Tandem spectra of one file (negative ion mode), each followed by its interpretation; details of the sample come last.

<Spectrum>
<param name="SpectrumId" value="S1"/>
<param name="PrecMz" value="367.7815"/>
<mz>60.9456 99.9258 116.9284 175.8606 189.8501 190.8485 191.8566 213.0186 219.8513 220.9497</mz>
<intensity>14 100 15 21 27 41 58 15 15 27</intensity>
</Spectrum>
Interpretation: Reads as inorganic or metal-containing ion.

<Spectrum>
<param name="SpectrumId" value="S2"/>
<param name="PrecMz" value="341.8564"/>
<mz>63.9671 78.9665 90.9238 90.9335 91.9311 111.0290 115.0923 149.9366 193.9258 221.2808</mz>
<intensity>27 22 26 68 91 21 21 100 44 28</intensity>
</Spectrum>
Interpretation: Reads as inorganic or metal-containing ion.

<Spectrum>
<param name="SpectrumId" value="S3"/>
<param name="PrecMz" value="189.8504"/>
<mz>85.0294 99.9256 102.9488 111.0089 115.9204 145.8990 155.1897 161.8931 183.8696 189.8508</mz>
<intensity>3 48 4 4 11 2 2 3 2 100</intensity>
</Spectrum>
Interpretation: Reads as inorganic or metal-containing ion.

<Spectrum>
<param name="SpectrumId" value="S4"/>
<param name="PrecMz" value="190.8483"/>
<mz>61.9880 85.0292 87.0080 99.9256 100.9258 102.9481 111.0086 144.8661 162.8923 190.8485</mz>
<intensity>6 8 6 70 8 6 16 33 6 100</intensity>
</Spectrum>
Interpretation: Reads as inorganic or metal-containing ion.

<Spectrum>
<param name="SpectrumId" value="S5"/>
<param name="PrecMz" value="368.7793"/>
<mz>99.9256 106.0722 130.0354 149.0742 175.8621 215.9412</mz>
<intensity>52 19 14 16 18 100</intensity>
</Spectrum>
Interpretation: Reads as inorganic or metal-containing ion.

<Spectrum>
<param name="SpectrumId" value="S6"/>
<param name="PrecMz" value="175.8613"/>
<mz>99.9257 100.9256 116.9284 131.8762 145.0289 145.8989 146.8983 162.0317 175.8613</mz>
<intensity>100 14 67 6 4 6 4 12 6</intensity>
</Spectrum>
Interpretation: Reads as inorganic or metal-containing ion.

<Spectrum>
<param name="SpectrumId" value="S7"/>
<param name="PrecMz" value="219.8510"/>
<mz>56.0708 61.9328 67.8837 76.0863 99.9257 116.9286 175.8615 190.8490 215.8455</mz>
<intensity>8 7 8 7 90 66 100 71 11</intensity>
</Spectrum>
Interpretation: Reads as inorganic or metal-containing ion.

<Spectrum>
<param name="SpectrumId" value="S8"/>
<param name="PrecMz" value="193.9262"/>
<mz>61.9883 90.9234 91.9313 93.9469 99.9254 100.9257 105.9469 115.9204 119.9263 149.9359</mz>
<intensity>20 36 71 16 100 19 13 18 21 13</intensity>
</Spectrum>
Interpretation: Reads as inorganic or metal-containing ion.

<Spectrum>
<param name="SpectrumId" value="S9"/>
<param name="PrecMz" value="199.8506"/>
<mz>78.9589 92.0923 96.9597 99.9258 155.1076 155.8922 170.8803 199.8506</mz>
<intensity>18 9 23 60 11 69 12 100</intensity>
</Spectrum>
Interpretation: Reads as inorganic or metal-containing ion.

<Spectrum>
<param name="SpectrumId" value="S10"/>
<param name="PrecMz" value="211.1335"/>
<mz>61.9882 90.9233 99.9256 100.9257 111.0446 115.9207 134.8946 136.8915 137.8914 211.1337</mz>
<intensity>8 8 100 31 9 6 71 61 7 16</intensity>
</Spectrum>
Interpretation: Ion formula probably C12H19O3-.

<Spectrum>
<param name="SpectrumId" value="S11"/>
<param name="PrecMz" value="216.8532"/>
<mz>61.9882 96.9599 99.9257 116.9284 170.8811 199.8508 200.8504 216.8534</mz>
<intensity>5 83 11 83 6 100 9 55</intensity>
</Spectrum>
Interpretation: Reads as inorganic or metal-containing ion.

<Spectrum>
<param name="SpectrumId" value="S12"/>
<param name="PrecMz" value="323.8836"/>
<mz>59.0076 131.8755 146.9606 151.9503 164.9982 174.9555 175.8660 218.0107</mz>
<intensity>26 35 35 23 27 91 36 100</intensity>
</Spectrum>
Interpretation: Reads as inorganic or metal-containing ion.

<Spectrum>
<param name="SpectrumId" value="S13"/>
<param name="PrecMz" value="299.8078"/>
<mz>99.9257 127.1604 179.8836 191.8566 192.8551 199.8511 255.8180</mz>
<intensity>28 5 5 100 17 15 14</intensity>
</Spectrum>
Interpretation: Reads as inorganic or metal-containing ion.

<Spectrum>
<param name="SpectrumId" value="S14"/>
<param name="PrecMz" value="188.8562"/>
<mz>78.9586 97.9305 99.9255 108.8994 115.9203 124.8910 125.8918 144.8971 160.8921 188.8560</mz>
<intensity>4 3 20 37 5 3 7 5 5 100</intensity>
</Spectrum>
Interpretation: Reads as inorganic or metal-containing ion.

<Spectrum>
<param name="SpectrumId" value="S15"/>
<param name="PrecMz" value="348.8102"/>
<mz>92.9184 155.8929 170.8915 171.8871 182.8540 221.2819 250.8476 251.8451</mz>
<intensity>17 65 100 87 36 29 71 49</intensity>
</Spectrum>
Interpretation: Reads as inorganic or metal-containing ion.

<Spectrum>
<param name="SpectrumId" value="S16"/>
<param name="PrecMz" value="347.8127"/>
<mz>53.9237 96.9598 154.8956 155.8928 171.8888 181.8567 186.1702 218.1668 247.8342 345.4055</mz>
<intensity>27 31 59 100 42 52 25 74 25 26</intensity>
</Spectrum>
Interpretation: Reads as inorganic or metal-containing ion.

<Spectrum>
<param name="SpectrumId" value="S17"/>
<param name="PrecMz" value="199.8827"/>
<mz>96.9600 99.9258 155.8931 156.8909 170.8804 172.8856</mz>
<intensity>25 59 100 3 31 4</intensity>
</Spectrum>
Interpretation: Reads as inorganic or metal-containing ion.

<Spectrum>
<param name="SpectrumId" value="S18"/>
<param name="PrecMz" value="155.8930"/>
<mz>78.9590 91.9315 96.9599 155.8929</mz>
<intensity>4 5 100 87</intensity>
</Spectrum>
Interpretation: Reads as inorganic or metal-containing ion.

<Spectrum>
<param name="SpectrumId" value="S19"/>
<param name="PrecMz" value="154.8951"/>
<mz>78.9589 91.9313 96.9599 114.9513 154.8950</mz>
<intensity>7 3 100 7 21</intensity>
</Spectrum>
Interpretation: Reads as inorganic or metal-containing ion.

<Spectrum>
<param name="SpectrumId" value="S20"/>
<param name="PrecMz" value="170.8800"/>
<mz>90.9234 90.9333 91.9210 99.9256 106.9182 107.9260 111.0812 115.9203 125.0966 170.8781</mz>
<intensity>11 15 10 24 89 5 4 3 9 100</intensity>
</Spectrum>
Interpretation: Reads as inorganic or metal-containing ion.

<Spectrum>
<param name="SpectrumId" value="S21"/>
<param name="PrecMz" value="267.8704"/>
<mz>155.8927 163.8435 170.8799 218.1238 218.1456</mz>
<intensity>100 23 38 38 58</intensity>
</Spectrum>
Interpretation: Reads as inorganic or metal-containing ion.

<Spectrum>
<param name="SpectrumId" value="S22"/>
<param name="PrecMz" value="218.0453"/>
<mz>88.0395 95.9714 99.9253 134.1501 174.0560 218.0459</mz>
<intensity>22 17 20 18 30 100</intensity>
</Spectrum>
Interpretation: Ion formula probably C11H8NO4-.

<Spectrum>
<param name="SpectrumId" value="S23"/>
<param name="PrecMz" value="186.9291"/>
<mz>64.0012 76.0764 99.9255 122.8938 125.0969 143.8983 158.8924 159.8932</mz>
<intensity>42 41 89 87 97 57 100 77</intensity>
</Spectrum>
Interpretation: Reads as inorganic or metal-containing ion.

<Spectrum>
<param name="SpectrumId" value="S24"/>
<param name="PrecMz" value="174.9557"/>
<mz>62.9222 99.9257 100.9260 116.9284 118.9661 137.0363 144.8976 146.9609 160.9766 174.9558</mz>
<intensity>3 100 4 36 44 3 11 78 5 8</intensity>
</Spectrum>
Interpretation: Reads as inorganic or metal-containing ion.

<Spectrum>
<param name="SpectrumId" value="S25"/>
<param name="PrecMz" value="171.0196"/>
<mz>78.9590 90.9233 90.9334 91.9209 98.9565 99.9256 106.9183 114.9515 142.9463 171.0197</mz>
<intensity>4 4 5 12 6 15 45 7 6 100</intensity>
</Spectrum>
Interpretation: Reads as inorganic or metal-containing ion.

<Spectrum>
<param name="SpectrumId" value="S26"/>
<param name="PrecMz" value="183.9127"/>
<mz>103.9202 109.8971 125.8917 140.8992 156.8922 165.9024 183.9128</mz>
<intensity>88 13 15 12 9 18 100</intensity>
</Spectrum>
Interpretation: Reads as inorganic or metal-containing ion.

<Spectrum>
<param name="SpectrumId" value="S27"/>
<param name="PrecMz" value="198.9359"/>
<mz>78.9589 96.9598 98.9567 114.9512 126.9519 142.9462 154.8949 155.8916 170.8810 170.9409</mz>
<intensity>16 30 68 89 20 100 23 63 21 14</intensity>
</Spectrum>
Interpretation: Reads as inorganic or metal-containing ion.

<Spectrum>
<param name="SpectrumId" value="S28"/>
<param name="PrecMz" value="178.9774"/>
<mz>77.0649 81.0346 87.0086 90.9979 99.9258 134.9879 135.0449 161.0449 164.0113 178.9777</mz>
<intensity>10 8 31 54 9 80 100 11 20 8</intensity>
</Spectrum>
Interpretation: Precursor loses CO2 to 134.9879. Fragments with one fitting formula: 87.0086 C3H3O3-.

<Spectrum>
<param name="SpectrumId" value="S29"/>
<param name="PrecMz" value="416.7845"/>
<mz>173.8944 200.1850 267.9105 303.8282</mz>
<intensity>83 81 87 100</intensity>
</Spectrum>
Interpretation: Reads as inorganic or metal-containing ion.

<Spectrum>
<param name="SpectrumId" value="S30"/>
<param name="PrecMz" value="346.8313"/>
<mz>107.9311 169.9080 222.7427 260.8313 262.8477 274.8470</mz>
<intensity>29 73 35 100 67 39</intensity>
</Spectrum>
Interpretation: Reads as inorganic or metal-containing ion.
